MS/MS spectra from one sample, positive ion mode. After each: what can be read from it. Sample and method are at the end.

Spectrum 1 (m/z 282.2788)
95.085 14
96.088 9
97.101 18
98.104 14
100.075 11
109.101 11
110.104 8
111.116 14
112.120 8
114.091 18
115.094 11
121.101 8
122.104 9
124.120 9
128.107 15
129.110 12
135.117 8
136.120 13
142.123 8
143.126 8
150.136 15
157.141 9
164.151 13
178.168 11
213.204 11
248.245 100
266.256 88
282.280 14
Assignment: Ion formula C18H36NO+; adduct and structure open. Much of the strong signal is not assigned to this ion. Eluted at 35.2 min.

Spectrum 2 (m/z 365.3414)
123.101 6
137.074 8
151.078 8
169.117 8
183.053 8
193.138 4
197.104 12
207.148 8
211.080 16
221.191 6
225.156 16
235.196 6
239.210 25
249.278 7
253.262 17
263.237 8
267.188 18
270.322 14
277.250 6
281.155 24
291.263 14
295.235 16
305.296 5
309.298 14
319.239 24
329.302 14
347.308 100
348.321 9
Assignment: Ion formula C24H45O2+; adduct and structure open. A better scan would help confirm this. Much of the strong signal is not assigned to this ion. Eluted at 36.3 min.

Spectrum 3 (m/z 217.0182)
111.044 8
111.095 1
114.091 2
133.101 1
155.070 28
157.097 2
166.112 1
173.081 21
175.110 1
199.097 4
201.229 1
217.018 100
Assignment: Unassigned. Eluted at 36.3 min.

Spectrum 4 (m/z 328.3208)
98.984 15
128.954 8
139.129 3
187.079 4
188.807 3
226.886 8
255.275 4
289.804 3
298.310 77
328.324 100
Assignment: Ranked ion formulas (unconfirmed): C20H42NO2+ (32% of fragment height). Mass differences fit CH2O to 298.310. Eluted at 35.5 min.

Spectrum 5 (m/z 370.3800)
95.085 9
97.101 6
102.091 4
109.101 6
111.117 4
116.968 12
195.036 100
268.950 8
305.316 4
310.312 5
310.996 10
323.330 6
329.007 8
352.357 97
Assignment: Small ions: 109.101 C8H13+, 97.101 C7H13+, 95.085 C7H11+. Eluted at 35.1 min.

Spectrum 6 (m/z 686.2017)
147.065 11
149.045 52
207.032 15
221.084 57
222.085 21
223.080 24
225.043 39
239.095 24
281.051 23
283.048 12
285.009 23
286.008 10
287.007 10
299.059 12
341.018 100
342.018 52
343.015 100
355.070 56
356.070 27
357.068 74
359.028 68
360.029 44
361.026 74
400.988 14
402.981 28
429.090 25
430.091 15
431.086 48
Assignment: Small ions: 149.045 C5H9O5+, 147.065 C6H11O4+. Eluted at 35.3 min.

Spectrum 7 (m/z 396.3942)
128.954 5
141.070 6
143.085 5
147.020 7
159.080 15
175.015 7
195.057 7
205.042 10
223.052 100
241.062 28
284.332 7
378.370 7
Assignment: Small ions: 143.085 C11H11+, 141.070 C11H9+. Eluted at 37.5 min.

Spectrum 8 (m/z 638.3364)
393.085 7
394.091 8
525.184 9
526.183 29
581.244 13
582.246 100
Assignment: Ion formula probably C33H54NO7P2+. This ion alone may not settle the call. Much of the strong signal is not assigned to this ion. Eluted at 37.5 min.

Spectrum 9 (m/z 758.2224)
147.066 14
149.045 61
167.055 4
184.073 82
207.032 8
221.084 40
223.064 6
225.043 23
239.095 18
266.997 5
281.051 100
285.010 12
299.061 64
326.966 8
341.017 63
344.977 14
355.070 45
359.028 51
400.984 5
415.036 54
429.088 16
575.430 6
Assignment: Small ions: 149.045 C5H9O5+, 147.066 C6H11O4+. Eluted at 35.5 min.

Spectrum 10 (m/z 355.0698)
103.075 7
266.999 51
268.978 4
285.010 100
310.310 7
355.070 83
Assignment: Likely siloxane background ion. (p = 0.95). Eluted at 35.3 min.

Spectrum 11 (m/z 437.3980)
347.314 29
365.305 100 C23H41O3+ loss of C5H12
383.311 26
419.417 5
437.398 4 C28H53O3+ (precursor)
Assignment: Ion formula probably C28H53O3+. A better scan would help confirm this. (p = 0.71). Eluted at 36.1 min.

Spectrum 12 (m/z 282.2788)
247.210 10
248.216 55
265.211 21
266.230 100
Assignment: Ion formula probably C18H36NO+. Much of the strong signal is not assigned to this ion. Eluted at 35.2 min.

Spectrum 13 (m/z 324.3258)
95.086 1 C7H11+
97.101 1 C7H13+
111.117 1 C8H15+
121.101 1 C9H13+
128.107 1 C7H14NO+
135.117 1 C10H15+
142.122 1 C8H16NO+
149.132 1 C11H17+
264.985 1
289.289 2 C21H37+ loss of H2O + NH3
307.299 3 C21H39O+ loss of NH3
324.326 100 C21H42NO+ (precursor)
Assignment: Tentatively the lipid FA 21:1 amide (C21H41NO, [M+H]+). (p = 0.58). Eluted at 35.7 min.

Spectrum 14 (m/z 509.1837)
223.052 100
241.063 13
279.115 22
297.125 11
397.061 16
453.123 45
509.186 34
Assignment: Likely metal adduct ion. (p = 0.66). Eluted at 36.6 min.

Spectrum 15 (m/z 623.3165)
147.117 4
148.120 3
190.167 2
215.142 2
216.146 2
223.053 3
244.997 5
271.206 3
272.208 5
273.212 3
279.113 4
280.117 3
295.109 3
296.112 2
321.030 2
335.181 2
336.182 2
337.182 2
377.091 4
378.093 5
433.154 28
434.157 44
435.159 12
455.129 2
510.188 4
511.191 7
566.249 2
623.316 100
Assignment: Ion formula probably C33H51O7P2+. What was isolated is the M+2 isotope of that ion. Eluted at 37.6 min.

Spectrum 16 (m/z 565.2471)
128.953 4
159.080 9 C11H11O+
193.042 5
213.163 8 C16H21+
215.143 34 C15H19O+
223.052 69 C11H12O3P+
241.062 7 C11H14O4P+
243.175 7 C17H23O+
271.206 46 C19H27O+
279.114 66 C15H20O3P+
297.126 10 C15H22O4P+
335.177 24 C19H28O3P+
377.089 11
397.059 12 C17H19O7P2+
424.385 5
453.123 59 C21H27O7P2+
493.383 10
509.186 100 C25H35O7P2+ loss of C4H8
565.246 34 C29H43O7P2+ (precursor)
Assignment: Ion formula probably C29H43O7P2+. (p = 0.58). Eluted at 37.6 min.

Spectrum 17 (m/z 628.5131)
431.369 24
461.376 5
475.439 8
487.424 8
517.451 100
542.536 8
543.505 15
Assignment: Likely inorganic or metal-containing ion. A better scan would help confirm this. (p = 0.78). Eluted at 35.2 min.

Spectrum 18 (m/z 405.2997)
128.954 5
149.023 100 C8H5O3+
Assignment: Ion formula probably C25H41O4+. Class: Benzene and substituted derivatives. A better scan would help confirm this. (p = 0.73). Eluted at 35.2 min.

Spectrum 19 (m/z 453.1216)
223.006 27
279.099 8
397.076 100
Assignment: Ranked ion formulas (unconfirmed): C22H21N4O5S+ (89% of fragment height). Eluted at 36.9 min.

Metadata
Species: Homo sapiens
Mass spectrometer: LTQ Orbitrap Velos
Study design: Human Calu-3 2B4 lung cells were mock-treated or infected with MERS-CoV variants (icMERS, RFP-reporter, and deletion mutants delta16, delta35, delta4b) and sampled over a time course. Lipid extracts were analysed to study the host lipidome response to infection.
Method: lipidomics, positive mode
Material: Calu-3 2B4 cells
Time: 12 hours
Treatment: MERS-CoV delta16 mutant infection
Dataset: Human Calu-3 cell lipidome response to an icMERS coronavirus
